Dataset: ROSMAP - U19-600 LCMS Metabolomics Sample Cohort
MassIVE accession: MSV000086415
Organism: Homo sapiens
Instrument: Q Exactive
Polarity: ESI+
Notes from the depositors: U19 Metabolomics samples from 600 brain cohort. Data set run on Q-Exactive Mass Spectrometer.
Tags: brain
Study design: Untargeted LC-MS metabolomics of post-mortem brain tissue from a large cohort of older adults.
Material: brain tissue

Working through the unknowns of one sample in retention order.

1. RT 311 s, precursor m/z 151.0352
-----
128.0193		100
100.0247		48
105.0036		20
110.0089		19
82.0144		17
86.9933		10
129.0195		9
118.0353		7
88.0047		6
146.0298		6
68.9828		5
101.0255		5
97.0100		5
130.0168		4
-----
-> Probably not a sample metabolite as such: magnesium adduct ion, MgC5H7N2O2+. (p = 0.79)

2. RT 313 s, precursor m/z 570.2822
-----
184.0733		100 (C5H15NO4P+)
104.1073		82 (C5H14NO+)
88.0398		46 (C3H6NO2+)
106.0502		34 (C3H8NO3+)
86.0969		19 (C5H12N+)
98.9846		18 (H4O4P+)
67.0550		12 (C5H7+)
93.0703		12 (C7H9+)
79.0549		12 (C6H7+)
385.2737		12 (C25H37O3+ (C3H8NO6P lost))
81.0705		11 (C6H9+)
155.0100		11 (C3H8O5P+)
119.0859		10 (C9H11+)
145.1011		8 (C11H13+)
91.0548		8 (C7H7+)
60.0451		8 (C2H6NO+)
124.9997		8 (C2H6O4P+)
133.1012		8 (C10H13+)
107.0858		7 (C8H11+)
131.0856		7 (C10H11+)
60.0816		7 (C3H10N+)
95.0859		6 (C7H11+)
133.0860		6 (C6H13O3+)
105.0700		5 (C8H9+)
421.8435		5
185.0756		5
354.7597		5
462.2968		5
520.7729		5
117.0702		5 (C9H9+)
164.9103		5
388.0163		5
296.0877		4
-----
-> Tentatively the lipid LPS 22:6 (C28H44NO9P, [M+H]+). (p = 0.61)

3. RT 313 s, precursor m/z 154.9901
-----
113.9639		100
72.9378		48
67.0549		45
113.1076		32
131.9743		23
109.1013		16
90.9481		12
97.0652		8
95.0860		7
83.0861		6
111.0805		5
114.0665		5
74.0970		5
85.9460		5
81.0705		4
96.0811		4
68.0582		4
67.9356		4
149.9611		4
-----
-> Probably not a sample metabolite as such: iron adduct ion, FeC4H7N2O+. (p = 0.94)

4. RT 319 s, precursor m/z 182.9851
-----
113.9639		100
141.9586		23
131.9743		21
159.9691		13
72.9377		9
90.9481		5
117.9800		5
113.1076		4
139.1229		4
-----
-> Likely inorganic or metal-containing ion. (p = 0.80)

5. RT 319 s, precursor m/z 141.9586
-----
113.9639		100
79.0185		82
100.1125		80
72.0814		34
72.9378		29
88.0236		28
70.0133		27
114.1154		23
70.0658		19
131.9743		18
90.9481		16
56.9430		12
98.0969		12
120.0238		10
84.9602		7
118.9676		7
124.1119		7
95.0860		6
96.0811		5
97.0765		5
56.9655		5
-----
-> Probably not a sample metabolite as such: iron adduct ion, FeC3H4NO2+. A better scan would help confirm this. (p = 0.95)

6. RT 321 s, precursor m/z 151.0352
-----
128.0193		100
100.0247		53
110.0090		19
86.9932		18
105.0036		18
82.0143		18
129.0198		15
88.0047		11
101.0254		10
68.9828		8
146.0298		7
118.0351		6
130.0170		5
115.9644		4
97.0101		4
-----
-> Probably not a sample metabolite as such: magnesium adduct ion, MgC5H7N2O2+. (p = 0.79)

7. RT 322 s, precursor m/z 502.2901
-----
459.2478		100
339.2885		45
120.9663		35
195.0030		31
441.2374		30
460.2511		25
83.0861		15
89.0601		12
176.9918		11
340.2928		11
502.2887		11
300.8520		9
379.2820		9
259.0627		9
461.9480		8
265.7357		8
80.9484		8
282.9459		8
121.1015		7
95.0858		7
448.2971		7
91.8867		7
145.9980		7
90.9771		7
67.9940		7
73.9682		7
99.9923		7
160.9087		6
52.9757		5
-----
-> The ion is C23H46NNaO7P+.

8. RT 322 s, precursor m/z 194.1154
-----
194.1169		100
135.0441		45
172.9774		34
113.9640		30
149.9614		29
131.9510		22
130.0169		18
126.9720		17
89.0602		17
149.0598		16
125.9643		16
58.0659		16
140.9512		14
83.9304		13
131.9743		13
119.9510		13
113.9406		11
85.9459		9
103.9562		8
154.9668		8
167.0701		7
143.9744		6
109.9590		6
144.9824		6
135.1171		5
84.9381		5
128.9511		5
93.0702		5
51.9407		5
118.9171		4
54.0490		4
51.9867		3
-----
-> Likely inorganic or metal-containing ion. A better scan would help confirm this. (p = 0.78)

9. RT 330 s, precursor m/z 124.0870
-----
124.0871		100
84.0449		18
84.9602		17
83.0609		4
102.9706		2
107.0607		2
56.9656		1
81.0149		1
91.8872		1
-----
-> The ion is C6H10N3+. A better scan would help confirm this.

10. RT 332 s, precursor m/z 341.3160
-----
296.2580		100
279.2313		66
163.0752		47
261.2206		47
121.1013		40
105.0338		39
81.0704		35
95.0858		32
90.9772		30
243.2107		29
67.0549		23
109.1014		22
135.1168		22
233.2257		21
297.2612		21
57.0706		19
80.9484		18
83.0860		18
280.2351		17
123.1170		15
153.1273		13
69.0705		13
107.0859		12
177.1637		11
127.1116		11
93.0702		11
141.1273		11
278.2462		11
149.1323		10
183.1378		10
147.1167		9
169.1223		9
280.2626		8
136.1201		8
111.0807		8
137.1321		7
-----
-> Tentative composition C20H41N2O2+. A better scan would help confirm this.

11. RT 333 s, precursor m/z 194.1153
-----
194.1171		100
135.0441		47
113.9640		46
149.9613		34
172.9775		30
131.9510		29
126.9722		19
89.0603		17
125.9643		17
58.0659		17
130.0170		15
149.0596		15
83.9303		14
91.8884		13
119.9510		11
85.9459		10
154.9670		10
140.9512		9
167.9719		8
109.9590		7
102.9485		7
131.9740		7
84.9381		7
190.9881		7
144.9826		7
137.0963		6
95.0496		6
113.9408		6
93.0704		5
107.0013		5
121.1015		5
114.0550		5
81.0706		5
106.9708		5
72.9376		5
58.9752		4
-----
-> Likely inorganic or metal-containing ion. A better scan would help confirm this. (p = 0.78)

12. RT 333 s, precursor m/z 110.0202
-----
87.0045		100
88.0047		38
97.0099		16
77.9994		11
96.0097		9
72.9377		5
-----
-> Probably not a sample metabolite as such: magnesium adduct ion, MgC2H4N3O+. (p = 0.91)

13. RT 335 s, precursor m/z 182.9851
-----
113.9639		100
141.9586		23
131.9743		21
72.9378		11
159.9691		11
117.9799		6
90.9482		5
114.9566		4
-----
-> Likely inorganic or metal-containing ion. (p = 0.80)

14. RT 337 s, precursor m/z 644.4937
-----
89.0602		100 (C4H9O2+)
133.0860		58 (C6H13O3+)
57.0707		48 (C4H9+)
71.0862		37 (C5H11+)
85.1017		29 (C6H13+)
177.1121		12 (C8H17O4+)
87.0446		10 (C4H7O2+)
117.0912		7 (C6H13O2+)
73.0654		7 (C4H9O+)
69.0705		5 (C5H9+)
97.1016		5 (C7H13+)
99.1172		5 (C7H15+)
111.1171		4 (C8H15+)
-----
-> Tentatively CCCCCCCCCCCCOCCOCCOCCOCCOCCOCCOCCOCCOCCOCCO or a related isomer (C32H66O11, [M+NH4]+). Class: Organooxygen compounds. (p = 0.54).
Possible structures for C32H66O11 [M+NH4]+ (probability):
  CCCCCCCCCCCCOCCOCCOCCOCCOCCOCCOCCOCCOCCOCCO, p=54%
  other, p=46%

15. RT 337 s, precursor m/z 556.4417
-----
89.0602		100 (C4H9O2+)
133.0860		61 (C6H13O3+)
57.0707		53 (C4H9+)
71.0862		36 (C5H11+)
85.1017		32 (C6H13+)
177.1122		12 (C8H17O4+)
87.0445		6 (C4H7O2+)
99.1173		6 (C7H15+)
97.1015		6 (C7H13+)
117.0912		5 (C6H13O2+)
111.1171		5 (C8H15+)
69.0706		5 (C5H9+)
83.0860		5 (C6H11+)
73.0654		4 (C4H9O+)
-----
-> Likely Octaethylene glycol monododecyl ether, CCCCCCCCCCCCOCCOCCOCCOCCOCCOCCOCCOCCO or a close isomer (C28H58O9, [M+NH4]+). Class: Organooxygen compounds. (p = 0.74).
Possible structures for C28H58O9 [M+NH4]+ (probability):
  Octaethylene glycol monododecyl ether, CCCCCCCCCCCCOCCOCCOCCOCCOCCOCCOCCOCCO, p=74%
  other, p=26%

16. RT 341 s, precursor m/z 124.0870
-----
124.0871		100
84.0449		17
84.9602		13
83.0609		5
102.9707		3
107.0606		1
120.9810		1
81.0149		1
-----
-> The ion is C6H10N3+. A better scan would help confirm this.
